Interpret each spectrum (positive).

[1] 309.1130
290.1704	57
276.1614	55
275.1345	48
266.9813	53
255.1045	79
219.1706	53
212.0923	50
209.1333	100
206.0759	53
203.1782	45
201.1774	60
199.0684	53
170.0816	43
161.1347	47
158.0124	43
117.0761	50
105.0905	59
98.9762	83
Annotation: Low-mass fragments fit 105.0905 C5H13O2+. It comes off at 309 s.

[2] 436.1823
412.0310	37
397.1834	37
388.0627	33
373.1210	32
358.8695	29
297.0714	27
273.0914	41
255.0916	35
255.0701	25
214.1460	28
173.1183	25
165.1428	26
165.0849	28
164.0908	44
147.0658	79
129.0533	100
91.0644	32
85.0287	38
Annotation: Ion formula probably C18H30NO11+. Some main peaks are unassigned, so the spectrum may be mixed. It comes off at 55 s.

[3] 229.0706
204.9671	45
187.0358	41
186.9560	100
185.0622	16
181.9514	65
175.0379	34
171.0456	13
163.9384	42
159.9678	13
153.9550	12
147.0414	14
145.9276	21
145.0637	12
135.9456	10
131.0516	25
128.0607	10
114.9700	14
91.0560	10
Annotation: Losses from the precursor: 3 H2O to 175.0379. It comes off at 900 s.

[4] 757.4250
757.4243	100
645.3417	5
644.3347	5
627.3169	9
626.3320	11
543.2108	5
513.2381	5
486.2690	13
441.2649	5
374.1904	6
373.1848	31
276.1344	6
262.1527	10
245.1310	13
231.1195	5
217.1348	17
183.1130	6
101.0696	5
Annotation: Ion formula probably C37H57N8O9+. (p = 0.57). It comes off at 253 s.
Candidates for C37H56N8O9 [M+H]+, with the chance of each: CCC(C)C1NC(=O)C(C)NC(=O)C(CC(C)C)NC(=O)C(CO)NC(=O)C(CCC(N)=O)NC(=O)C(Cc2ccccc2)NC(=O)C2CCCN2C1=O 13% | none of these 87%
Fragment ions: m/z 183.1130 C9H15N2O2+ | m/z 217.1348 C13H17N2O+ | m/z 231.1195 C7H15N6O3+ | m/z 276.1344 C14H18N3O3+ | m/z 543.2108 C26H31N4O9+ | m/z 757.4243 C37H57N8O9+ (precursor)

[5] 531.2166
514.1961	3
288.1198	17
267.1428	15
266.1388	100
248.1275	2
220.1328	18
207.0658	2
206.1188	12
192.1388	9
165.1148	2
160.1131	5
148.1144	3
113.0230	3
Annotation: Ion formula probably C23H35N2O12+. This ion alone may not settle the call. (p = 0.68). It comes off at 197 s.
Fragment ions: m/z 160.1131 C11H14N+ | m/z 192.1388 C12H18NO+ | m/z 206.1188 C12H16NO2+ | m/z 220.1328 C13H18NO2+ | m/z 266.1388 C14H20NO4+

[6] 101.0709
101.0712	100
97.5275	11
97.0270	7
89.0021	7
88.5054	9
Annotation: Ion formula probably C4H9N2O+. It comes off at 666 s.

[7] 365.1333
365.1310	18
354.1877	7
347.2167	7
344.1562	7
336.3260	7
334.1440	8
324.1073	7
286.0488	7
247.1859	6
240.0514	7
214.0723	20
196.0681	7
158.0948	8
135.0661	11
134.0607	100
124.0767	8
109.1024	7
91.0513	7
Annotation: Low-mass fragments fit 124.0767 C7H10NO+, 109.1024 C8H13+. Tentative formulas, best first: C17H21N2O7+, score 0.20. It comes off at 246 s.

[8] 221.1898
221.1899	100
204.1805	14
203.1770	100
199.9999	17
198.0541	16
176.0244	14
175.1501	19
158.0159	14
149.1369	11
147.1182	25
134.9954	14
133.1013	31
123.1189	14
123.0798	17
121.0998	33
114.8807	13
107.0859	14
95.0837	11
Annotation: Ion formula C15H25O+; adduct and structure open. It comes off at 370 s.

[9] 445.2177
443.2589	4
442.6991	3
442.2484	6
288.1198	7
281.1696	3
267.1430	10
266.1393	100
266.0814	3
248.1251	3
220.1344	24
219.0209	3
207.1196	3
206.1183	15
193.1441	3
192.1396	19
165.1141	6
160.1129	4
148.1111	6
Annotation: Ion C20H33N2O9+, likely [M+NH4]+ of C20H29NO9; structure open. This ion alone may not settle the call. (p = 0.89). It comes off at 179 s.
Fragment ions: m/z 148.1111 C10H14N+ | m/z 192.1396 C12H18NO+ | m/z 206.1183 C12H16NO2+ | m/z 220.1344 C13H18NO2+ | m/z 266.1393 C14H20NO4+

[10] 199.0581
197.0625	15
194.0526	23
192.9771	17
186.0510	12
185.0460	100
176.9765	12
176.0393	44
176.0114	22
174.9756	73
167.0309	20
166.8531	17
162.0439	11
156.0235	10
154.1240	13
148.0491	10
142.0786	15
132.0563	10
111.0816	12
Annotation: Losses from the precursor: CH4O to 167.0309. It comes off at 369 s.

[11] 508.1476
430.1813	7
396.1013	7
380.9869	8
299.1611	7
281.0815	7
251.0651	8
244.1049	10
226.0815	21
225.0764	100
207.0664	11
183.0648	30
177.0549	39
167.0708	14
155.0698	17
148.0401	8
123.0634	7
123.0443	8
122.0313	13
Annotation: Ion C20H30NO12S+, likely [M+H]+ of C20H29NO12S; structure open. A better scan would help confirm this. (p = 0.91). It comes off at 53 s.
Candidates for C20H29NO12S [M+H]+, with the chance of each: COc1cc(C(CC(=O)O)SCC(N)C(=O)OC2OC(CO)C(O)C(O)C2O)cc(OC)c1O (in silico) 10% | COc1cc(C(CC(=O)OC2OC(CO)C(O)C(O)C2O)SCC(N)C(=O)O)cc(OC)c1O (in silico) 3% | none of these 87%
Fragment ions: m/z 123.0443 C7H7O2+ | m/z 148.0401 C8H6NO2+ | m/z 155.0698 C8H11O3+ | m/z 167.0708 C9H11O3+ | m/z 177.0549 C10H9O3+ | m/z 183.0648 C9H11O4+ | m/z 207.0664 C11H11O4+ | m/z 225.0764 C11H13O5+ | m/z 244.1049 C7H18NO8+ | m/z 281.0815 C17H13O4+

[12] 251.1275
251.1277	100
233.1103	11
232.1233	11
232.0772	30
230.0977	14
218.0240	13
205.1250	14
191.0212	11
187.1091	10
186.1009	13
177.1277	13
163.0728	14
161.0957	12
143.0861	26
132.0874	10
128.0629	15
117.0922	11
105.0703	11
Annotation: Ion formula probably C14H19O4+. It comes off at 114 s.

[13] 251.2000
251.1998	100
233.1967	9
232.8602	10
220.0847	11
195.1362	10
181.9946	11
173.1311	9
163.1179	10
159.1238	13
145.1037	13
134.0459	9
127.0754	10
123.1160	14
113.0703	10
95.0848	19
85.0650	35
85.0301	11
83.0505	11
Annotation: Ion formula probably C16H27O2+. It comes off at 408 s.

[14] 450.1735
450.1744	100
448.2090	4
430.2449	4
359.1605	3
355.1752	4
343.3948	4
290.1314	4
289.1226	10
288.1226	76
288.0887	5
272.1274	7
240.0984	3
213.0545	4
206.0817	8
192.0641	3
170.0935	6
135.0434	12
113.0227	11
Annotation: Ion C20H29NNaO9+, likely [M+Na]+ of C20H29NO9; structure open. A better scan would help confirm this. (p = 0.89). It comes off at 179 s.
Fragment ions: m/z 113.0227 C5H5O3+ | m/z 135.0434 C8H7O2+ | m/z 170.0935 C10H13NNa+ | m/z 206.0817 C11H12NO3+ | m/z 213.0545 C13H9O3+ | m/z 450.1744 C20H29NNaO9+ (precursor)

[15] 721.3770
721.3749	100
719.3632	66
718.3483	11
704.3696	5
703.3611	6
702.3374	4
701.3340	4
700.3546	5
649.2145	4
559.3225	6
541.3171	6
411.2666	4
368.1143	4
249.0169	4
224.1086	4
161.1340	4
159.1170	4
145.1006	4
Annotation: Ion formula probably C36H58NaO13+. It comes off at 219 s.

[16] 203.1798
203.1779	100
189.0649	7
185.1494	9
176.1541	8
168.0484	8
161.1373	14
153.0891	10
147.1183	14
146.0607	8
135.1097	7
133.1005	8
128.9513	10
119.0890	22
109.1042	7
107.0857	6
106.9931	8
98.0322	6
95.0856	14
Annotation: Ion formula C15H23+; adduct and structure open. It comes off at 232 s.

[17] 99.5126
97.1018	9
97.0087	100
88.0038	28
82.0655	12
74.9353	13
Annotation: No annotation. It comes off at 721 s.

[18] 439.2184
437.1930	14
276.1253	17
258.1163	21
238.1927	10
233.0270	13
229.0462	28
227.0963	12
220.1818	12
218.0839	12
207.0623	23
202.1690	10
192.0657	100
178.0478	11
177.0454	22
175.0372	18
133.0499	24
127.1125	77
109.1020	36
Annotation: Low-mass fragments fit 109.1020 C8H13+. It comes off at 102 s.

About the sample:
Source: Citrus sinensis
Acquired on: maXis 4G
Preparation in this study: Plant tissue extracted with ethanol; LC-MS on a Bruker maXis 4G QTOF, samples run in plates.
Hlb disease rating: 3
Material: Leaf
Genotype: rootstock: Swingle
Strain: Valencia
Dataset: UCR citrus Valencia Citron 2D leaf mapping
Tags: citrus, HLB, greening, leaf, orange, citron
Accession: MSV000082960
